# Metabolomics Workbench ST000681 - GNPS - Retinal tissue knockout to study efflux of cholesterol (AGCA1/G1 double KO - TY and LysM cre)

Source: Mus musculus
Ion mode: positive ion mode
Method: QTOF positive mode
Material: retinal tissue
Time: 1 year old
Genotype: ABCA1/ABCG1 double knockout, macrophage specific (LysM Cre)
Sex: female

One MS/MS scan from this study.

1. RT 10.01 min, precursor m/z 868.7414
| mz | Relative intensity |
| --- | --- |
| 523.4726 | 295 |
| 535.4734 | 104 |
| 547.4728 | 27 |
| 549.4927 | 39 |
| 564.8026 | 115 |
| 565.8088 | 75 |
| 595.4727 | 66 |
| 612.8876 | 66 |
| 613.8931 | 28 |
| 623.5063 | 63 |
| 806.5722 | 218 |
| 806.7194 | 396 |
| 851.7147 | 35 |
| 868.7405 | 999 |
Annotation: Assigned ions: 535.4734 C34H63O4+, 523.4726 C33H63O4+. The ion is C55H98NO6+.
